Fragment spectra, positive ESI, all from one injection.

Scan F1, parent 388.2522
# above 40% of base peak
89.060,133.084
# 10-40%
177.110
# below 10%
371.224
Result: [M+NH4]+ of C16H34O9, probably Octaethylene glycol, OCCOCCOCCOCCOCCOCCOCCOCCO. tR 3.7 min.
Fragment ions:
89.060: C4H9O2+
133.084: C6H13O3+
177.110: C8H17O4+
371.224: C16H35O9+
Structure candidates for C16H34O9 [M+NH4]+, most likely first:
Octaethylene glycol, OCCOCCOCCOCCOCCOCCOCCOCCO, p=89%
not listed, p=11%

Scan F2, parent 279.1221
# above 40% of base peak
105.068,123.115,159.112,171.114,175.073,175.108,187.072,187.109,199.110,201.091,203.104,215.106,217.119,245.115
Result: Likely formula C15H18O5 ([M+H]+, ion C15H19O5+). tR 3.7 min.

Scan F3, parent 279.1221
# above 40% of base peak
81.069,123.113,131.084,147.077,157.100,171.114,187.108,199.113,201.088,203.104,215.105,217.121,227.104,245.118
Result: Likely formula C15H18O5 ([M+H]+, ion C15H19O5+). tR 3.8 min.
Fragment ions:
81.069: C6H9+
157.100: C12H13+
171.114: C13H15+
201.088: C13H13O2+
203.104: C13H15O2+
215.105: C14H15O2+
217.121: C14H17O2+

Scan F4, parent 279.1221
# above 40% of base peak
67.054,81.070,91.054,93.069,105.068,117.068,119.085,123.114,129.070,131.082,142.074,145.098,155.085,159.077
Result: Ion formula C15H19O5+; adduct and structure open. tR 3.8 min.

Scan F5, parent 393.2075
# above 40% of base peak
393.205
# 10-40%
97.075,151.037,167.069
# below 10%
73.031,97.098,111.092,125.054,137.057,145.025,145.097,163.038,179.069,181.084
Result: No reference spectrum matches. No formula scored well. Small ions: 111.092 C6H11N2+. tR 3.8 min.

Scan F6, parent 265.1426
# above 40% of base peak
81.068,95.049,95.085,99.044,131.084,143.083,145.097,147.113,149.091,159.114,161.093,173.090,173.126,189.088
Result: Likely formula C15H20O4 ([M+H]+, ion C15H21O4+). Some main peaks are unassigned, so the spectrum may be mixed. tR 3.8 min.

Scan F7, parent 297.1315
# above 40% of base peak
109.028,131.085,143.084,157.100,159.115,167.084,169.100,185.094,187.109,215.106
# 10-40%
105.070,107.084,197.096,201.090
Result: Likely formula C15H20O6 ([M+H]+, ion C15H21O6+). tR 3.9 min.
Fragment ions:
105.070: C8H9+
107.084: C8H11+
109.028: C6H5O2+
143.084: C11H11+
157.100: C12H13+
159.115: C12H15+
167.084: C13H11+
169.100: C13H13+
185.094: C13H13O+
187.109: C13H15O+
197.096: C14H13O+
201.090: C13H13O2+
215.106: C14H15O2+

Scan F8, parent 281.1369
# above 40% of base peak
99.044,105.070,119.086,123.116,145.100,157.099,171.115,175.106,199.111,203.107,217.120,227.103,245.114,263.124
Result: Likely formula C15H20O5 ([M+H]+, ion C15H21O5+). tR 3.9 min.
Fragment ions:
99.044: C5H7O2+
105.070: C8H9+
119.086: C9H11+
123.116: C9H15+
157.099: C12H13+
171.115: C13H15+
199.111: C14H15O+
203.107: C13H15O2+
217.120: C14H17O2+
245.114: C15H17O3+
Structure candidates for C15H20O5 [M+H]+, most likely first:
Artemisitene, C=C1C(=O)OC2OC3(C)CCC4C(C)CCC1C24OO3, p=22%
not listed, p=78%

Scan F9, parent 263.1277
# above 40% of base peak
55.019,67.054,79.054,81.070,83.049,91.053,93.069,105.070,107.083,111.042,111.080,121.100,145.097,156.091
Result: Likely formula C15H18O4 ([M+H]+, ion C15H19O4+). tR 3.9 min.
Fragment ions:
55.019: C3H3O+
67.054: C5H7+
79.054: C6H7+
81.070: C6H9+
83.049: C5H7O+
91.053: C7H7+
93.069: C7H9+
105.070: C8H9+
111.042: C6H7O2+
111.080: C7H11O+

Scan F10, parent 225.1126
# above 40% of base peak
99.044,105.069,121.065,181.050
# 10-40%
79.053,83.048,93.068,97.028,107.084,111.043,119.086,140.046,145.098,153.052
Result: Ion formula probably C12H17O4+. tR 3.9 min.
Fragment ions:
79.053: C6H7+
83.048: C5H7O+
93.068: C7H9+
97.028: C5H5O2+
99.044: C5H7O2+
105.069: C8H9+
107.084: C8H11+
111.043: C6H7O2+
119.086: C9H11+
121.065: C8H9O+
181.050: C9H9O4+

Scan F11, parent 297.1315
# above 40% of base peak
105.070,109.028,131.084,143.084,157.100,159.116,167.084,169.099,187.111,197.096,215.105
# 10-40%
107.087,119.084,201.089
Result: Likely formula C15H20O6 ([M+H]+, ion C15H21O6+). tR 4.0 min.
Fragment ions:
105.070: C8H9+
107.087: C8H11+
109.028: C6H5O2+
119.084: C9H11+
143.084: C11H11+
157.100: C12H13+
159.116: C12H15+
167.084: C13H11+
169.099: C13H13+
187.111: C13H15O+
197.096: C14H13O+
201.089: C13H13O2+
215.105: C14H15O2+

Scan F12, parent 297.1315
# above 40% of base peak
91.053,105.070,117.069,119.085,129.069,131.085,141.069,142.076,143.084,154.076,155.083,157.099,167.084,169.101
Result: Likely formula C15H20O6 ([M+H]+, ion C15H21O6+). tR 4.0 min.
Fragment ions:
91.053: C7H7+
105.070: C8H9+
117.069: C9H9+
119.085: C9H11+
141.069: C11H9+
143.084: C11H11+
155.083: C12H11+
157.099: C12H13+
167.084: C13H11+
169.101: C13H13+

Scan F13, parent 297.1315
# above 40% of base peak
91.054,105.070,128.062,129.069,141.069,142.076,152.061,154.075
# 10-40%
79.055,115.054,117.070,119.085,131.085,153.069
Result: Likely formula C15H20O6 ([M+H]+, ion C15H21O6+). tR 4.0 min.
Fragment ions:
79.055: C6H7+
91.054: C7H7+
105.070: C8H9+
115.054: C9H7+
117.070: C9H9+
119.085: C9H11+
141.069: C11H9+
153.069: C12H9+

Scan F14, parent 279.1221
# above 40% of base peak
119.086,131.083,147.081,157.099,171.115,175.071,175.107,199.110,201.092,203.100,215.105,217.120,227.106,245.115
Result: Likely formula C15H18O5 ([M+H]+, ion C15H19O5+). tR 4.0 min.
Fragment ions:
119.086: C9H11+
147.081: C10H11O+
171.115: C13H15+
199.110: C14H15O+
215.105: C14H15O2+
217.120: C14H17O2+

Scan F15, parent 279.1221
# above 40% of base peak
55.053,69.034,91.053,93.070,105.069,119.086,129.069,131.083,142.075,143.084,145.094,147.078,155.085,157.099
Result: Likely formula C15H18O5 ([M+H]+, ion C15H19O5+). tR 4.0 min.
Fragment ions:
55.053: C4H7+
69.034: C4H5O+
91.053: C7H7+
93.070: C7H9+
105.069: C8H9+
119.086: C9H11+
143.084: C11H11+
155.085: C12H11+

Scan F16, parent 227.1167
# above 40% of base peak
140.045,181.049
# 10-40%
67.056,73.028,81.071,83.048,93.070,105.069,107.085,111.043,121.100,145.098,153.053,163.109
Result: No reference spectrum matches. No formula scored well. Small ions: 107.085 C8H11+, 93.070 C7H9+. tR 4.0 min.

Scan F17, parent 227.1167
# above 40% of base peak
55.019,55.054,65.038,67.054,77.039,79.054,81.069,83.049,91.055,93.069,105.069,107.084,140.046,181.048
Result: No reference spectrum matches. No formula scored well. Small ions: 93.069 C7H9+, 91.055 C7H7+, 79.054 C6H7+, 77.039 C6H5+, 67.054 C5H7+, 65.038 C5H5+, 55.054 C4H7+, 55.019 C3H3O+. Commonly read as 91.055 (benzyl or tropylium), though other structures fit. tR 4.0 min.

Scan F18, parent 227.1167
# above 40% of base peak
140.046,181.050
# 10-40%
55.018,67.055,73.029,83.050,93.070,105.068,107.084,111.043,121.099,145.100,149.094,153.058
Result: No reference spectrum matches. No formula scored well. Small ions: 93.070 C7H9+, 83.050 C5H7O+, 67.055 C5H7+, 55.018 C3H3O+. tR 4.1 min.

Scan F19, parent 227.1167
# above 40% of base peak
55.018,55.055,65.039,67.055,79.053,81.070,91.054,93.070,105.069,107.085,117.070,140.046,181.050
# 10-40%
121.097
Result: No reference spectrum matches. Formula candidates: C14H15N2O+ (75% of fragment height). If right, neutral C14H14N2O, [M+H]+. If C14H15N2O+: fragment formulas: 117.070 C9H9+, 107.085 C8H11+, 105.069 C8H9+, 93.070 C7H9+, 91.054 C7H7+, 81.070 C6H9+, 79.053 C6H7+, 67.055 C5H7+, 65.039 C5H5+, 55.055 C4H7+, 55.018 C3H3O+. tR 4.1 min.

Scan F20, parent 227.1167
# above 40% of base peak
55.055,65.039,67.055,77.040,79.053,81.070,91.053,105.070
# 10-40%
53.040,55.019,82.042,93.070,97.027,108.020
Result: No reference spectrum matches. No formula scored well. Small ions: 105.070 C8H9+, 93.070 C7H9+, 81.070 C6H9+, 67.055 C5H7+, 65.039 C5H5+, 55.055 C4H7+, 53.040 C4H5+. tR 4.1 min.

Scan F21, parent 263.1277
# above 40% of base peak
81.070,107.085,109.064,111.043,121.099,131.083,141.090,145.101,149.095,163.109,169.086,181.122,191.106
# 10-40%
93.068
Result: Likely formula C15H18O4 ([M+H]+, ion C15H19O4+). tR 4.1 min.
Fragment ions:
81.070: C6H9+
107.085: C8H11+
109.064: C7H9O+
111.043: C6H7O2+
141.090: C8H13O2+
149.095: C10H13O+
163.109: C11H15O+
169.086: C9H13O3+
181.122: C11H17O2+
191.106: C12H15O2+

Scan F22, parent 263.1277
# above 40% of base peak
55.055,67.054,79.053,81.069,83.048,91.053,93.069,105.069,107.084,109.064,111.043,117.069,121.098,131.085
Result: Likely formula C15H18O4 ([M+H]+, ion C15H19O4+). tR 4.1 min.
Fragment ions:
55.055: C4H7+
67.054: C5H7+
79.053: C6H7+
81.069: C6H9+
83.048: C5H7O+
91.053: C7H7+
93.069: C7H9+
105.069: C8H9+
107.084: C8H11+
109.064: C7H9O+
111.043: C6H7O2+
117.069: C9H9+

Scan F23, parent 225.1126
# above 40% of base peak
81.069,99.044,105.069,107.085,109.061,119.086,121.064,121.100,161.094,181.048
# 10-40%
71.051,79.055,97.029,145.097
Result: Ion formula probably C12H17O4+. tR 4.1 min.
Fragment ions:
79.055: C6H7+
81.069: C6H9+
97.029: C5H5O2+
99.044: C5H7O2+
105.069: C8H9+
107.085: C8H11+
119.086: C9H11+
121.064: C8H9O+
161.094: C11H13O+
181.048: C9H9O4+

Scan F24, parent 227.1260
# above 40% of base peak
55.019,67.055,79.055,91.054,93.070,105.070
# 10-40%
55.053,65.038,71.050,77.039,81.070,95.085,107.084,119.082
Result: Likely formula C12H18O4 ([M+H]+, ion C12H19O4+). tR 4.2 min.
Fragment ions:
55.053: C4H7+
65.038: C5H5+
67.055: C5H7+
71.050: C4H7O+
77.039: C6H5+
79.055: C6H7+
81.070: C6H9+
91.054: C7H7+
93.070: C7H9+
95.085: C7H11+
105.070: C8H9+
107.084: C8H11+

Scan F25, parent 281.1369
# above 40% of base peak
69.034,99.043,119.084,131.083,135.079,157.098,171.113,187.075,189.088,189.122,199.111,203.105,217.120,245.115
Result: Likely formula C15H20O5 ([M+H]+, ion C15H21O5+). tR 4.2 min.
Fragment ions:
69.034: C4H5O+
99.043: C5H7O2+
119.084: C9H11+
135.079: C9H11O+
187.075: C12H11O2+
199.111: C14H15O+
203.105: C13H15O2+
217.120: C14H17O2+
245.115: C15H17O3+
Structure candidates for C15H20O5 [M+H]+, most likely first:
CC1=C2CCC(C)C3CCC4(C)OOC23C(OC1=O)O4, p=16%
not listed, p=84%

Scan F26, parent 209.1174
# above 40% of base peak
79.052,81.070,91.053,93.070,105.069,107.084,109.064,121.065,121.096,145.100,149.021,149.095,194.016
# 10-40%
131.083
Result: Ion formula C12H17O3+; adduct and structure open. tR 4.2 min.
Fragment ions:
79.052: C6H7+
81.070: C6H9+
91.053: C7H7+
93.070: C7H9+
105.069: C8H9+
107.084: C8H11+
109.064: C7H9O+
121.065: C8H9O+
149.095: C10H13O+

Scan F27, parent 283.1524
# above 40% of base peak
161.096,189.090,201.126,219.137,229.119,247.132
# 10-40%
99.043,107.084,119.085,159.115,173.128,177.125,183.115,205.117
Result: Tentatively artemisinin, CC1CCC2C(C)C(=O)OC3OC4(C)CCC1C32OO4 or a related isomer (C15H22O5, [M+H]+). tR 4.3 min.
Fragment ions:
99.043: C5H7O2+
107.084: C8H11+
119.085: C9H11+
159.115: C12H15+
161.096: C11H13O+
177.125: C12H17O+
183.115: C14H15+
189.090: C12H13O2+
201.126: C14H17O+
219.137: C14H19O2+
229.119: C15H17O2+
247.132: C15H19O3+
Structure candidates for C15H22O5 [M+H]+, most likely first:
artemisinin, CC1CCC2C(C)C(=O)OC3OC4(C)CCC1C32OO4, p=25%
CC1CCC2C(C)C(=O)OC3OC4CC1C32OC4(C)O, p=11%
CC1C(=O)OC2OC3(C)CCC4(C)CCCC1C24OO3, p=3%
not listed, p=61%

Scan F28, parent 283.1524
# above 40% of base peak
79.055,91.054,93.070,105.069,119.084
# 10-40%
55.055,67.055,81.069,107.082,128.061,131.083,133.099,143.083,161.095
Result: [M+H]+ of C15H22O5; probably artemisinin, CC1CCC2C(C)C(=O)OC3OC4(C)CCC1C32OO4 or a near isomer. tR 4.3 min.
Fragment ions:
55.055: C4H7+
67.055: C5H7+
79.055: C6H7+
81.069: C6H9+
91.054: C7H7+
93.070: C7H9+
105.069: C8H9+
119.084: C9H11+
161.095: C11H13O+
Structure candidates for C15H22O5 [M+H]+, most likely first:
artemisinin, CC1CCC2C(C)C(=O)OC3OC4(C)CCC1C32OO4, p=22%
CC1CCC2C(C)C(=O)OC3OC(C)C4CC1C32OO4, p=5%
not listed, p=73%

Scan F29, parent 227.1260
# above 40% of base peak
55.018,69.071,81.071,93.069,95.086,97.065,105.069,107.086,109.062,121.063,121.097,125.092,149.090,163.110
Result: Ion formula C12H19O4+; adduct and structure open. tR 4.3 min.
Fragment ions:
55.018: C3H3O+
69.071: C5H9+
93.069: C7H9+
95.086: C7H11+
97.065: C6H9O+
105.069: C8H9+
107.086: C8H11+
121.063: C8H9O+
163.110: C11H15O+
Structure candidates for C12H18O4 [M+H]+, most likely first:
12-hydroxyjasmonic acid, O=C(O)CC1CCC(=O)C1CC=CCCO, p=15%
not listed, p=85%

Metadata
Organism: Sarcandra hainanensis
MS platform: 6520B Q-TOF LC/MS
Material: plant extract
Dataset: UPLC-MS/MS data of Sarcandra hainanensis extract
